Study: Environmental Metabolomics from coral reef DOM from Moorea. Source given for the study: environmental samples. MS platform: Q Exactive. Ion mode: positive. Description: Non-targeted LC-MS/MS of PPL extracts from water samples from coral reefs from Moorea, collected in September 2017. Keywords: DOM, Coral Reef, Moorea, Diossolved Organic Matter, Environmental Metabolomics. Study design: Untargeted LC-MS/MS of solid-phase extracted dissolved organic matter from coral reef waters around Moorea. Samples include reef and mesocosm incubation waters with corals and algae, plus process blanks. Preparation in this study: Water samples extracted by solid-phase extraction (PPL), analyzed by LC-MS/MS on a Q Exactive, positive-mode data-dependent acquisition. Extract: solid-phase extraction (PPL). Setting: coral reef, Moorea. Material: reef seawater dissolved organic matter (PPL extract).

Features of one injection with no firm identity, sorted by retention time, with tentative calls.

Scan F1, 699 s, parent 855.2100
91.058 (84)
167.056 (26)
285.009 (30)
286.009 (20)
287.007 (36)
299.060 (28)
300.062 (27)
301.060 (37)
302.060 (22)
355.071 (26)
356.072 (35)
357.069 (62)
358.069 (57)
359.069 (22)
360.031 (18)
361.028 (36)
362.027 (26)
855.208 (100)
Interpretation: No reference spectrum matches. Formula: undetermined.

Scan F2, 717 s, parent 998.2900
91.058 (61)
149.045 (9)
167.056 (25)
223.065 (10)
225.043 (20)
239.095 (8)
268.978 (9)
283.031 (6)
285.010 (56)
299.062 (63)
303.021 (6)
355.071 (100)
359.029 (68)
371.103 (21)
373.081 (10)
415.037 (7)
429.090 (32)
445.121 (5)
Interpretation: Likely siloxane background ion. Confidence 0.95.

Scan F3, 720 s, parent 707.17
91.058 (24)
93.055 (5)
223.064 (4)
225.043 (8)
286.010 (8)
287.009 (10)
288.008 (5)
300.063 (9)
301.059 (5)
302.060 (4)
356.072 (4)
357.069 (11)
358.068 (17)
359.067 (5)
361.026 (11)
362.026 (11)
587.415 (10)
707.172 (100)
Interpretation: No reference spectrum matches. Formula: undetermined. Fragments with one fitting formula: 93.055 C3H9O3+.

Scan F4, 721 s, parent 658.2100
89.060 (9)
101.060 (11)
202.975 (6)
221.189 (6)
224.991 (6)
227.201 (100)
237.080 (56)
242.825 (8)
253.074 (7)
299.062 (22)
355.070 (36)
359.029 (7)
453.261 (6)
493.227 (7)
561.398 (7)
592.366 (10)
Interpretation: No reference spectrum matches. Formula: undetermined. Fragments with one fitting formula: 101.060 C5H9O2+, 89.060 C4H9O2+.

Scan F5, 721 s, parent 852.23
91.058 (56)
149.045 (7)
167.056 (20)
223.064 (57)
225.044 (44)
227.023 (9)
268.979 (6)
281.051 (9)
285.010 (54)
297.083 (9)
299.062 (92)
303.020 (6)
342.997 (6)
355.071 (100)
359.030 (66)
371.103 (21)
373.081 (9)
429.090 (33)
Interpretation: Likely siloxane background ion. Confidence 0.95.

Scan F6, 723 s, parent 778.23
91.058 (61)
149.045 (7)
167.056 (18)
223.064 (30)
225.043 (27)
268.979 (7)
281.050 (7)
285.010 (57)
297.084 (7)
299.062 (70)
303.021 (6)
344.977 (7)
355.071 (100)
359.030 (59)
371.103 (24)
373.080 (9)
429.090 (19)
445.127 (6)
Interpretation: Likely siloxane background ion. Confidence 0.95.

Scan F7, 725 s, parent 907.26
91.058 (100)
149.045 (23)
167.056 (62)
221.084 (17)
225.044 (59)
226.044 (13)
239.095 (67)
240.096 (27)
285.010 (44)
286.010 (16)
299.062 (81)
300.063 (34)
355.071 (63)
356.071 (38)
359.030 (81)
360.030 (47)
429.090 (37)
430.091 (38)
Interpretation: Likely siloxane background ion. Confidence 0.95.

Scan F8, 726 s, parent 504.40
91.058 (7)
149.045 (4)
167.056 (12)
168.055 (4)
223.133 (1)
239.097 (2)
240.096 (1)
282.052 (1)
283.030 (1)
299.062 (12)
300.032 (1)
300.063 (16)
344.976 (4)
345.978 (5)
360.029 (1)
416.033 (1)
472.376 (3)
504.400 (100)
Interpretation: Likely siloxane background ion. Confidence 0.95.

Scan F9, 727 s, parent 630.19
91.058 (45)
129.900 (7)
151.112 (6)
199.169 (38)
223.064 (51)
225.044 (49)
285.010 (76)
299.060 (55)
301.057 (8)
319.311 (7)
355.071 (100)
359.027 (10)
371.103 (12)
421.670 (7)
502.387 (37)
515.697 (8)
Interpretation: Likely siloxane background ion. Confidence 0.95.

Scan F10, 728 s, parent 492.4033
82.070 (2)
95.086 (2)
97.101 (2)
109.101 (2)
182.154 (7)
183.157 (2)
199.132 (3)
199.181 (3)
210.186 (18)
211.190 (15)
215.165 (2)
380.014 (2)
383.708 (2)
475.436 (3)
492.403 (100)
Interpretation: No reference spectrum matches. Formula: undetermined. Fragments with one fitting formula: 109.101 C8H13+, 97.101 C7H13+, 95.086 C7H11+.

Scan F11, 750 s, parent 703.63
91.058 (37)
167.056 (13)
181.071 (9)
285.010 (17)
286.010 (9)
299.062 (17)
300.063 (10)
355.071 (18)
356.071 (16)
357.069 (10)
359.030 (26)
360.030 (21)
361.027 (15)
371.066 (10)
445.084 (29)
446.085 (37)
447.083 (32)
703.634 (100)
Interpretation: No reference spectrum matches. Formula: undetermined.

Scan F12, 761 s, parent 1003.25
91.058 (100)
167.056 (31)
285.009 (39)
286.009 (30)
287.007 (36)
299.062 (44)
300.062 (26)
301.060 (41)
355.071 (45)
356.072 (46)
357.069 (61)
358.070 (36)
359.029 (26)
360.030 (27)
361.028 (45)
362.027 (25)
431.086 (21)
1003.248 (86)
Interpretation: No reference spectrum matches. Formula: undetermined.

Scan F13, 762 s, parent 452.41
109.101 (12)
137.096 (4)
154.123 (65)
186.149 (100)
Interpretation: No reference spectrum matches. Formula: undetermined. Fragments with one fitting formula: 154.123 C9H16NO+, 109.101 C8H13+.

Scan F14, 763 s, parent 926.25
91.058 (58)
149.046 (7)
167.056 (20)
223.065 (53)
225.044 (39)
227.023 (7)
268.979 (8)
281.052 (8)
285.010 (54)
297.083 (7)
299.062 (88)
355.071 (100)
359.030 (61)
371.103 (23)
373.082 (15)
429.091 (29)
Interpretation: Likely siloxane background ion. Confidence 0.95.

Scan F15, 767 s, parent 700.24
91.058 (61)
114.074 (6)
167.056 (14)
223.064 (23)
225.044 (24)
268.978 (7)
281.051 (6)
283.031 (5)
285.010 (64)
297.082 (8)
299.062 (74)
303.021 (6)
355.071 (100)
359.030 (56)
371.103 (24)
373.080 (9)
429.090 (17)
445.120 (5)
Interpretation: Likely siloxane background ion. Confidence 0.95.

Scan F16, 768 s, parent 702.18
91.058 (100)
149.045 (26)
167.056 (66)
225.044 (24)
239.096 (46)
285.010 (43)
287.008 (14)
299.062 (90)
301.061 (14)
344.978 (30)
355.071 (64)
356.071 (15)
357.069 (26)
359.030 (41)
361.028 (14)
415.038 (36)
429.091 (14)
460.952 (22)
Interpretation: Likely siloxane background ion. Confidence 0.95.

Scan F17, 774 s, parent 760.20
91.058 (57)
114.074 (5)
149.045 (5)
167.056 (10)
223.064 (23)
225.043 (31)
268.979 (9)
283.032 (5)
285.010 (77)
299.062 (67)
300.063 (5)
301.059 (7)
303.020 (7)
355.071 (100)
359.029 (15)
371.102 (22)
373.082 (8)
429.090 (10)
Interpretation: Likely siloxane background ion. Confidence 0.95.

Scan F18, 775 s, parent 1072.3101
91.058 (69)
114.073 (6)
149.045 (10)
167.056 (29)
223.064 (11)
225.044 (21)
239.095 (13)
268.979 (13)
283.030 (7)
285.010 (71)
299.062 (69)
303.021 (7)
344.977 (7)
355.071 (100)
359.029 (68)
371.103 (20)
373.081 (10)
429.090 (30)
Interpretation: Likely siloxane background ion. Confidence 0.95.

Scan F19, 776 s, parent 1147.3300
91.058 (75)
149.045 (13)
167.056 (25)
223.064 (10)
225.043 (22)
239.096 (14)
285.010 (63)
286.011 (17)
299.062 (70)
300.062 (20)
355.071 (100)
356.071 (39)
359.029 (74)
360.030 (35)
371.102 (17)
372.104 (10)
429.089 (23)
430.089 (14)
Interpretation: Likely siloxane background ion. Confidence 0.95.

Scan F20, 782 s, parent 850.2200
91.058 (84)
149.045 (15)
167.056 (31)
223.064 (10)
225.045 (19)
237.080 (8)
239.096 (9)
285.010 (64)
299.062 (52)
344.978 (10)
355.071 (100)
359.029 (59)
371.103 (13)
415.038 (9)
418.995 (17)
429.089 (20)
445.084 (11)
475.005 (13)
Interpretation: Likely siloxane background ion. Confidence 0.95.

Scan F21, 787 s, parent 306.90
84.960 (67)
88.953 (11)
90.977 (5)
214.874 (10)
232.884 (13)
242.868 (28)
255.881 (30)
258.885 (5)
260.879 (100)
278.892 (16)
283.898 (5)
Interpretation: Likely inorganic or metal-containing ion. Confidence 0.80.

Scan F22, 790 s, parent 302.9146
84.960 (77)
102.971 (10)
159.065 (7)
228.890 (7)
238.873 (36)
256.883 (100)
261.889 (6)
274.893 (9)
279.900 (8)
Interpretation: Likely inorganic or metal-containing ion. Confidence 0.80.

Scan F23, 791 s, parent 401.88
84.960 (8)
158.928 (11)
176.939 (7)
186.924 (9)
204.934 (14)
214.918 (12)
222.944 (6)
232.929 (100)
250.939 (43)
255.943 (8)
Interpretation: Likely inorganic or metal-containing ion. Confidence 0.80.

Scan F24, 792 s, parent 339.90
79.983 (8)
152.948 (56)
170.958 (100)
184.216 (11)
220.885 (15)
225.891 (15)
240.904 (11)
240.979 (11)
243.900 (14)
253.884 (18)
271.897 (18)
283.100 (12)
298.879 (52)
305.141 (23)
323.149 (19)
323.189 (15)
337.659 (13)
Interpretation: Likely inorganic or metal-containing ion. Confidence 0.80.

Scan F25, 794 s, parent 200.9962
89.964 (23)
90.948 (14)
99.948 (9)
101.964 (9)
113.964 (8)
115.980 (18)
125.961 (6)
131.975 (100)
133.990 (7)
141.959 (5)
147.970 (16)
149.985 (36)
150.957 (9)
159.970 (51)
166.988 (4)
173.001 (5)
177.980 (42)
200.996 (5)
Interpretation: Likely inorganic or metal-containing ion. Confidence 0.80.
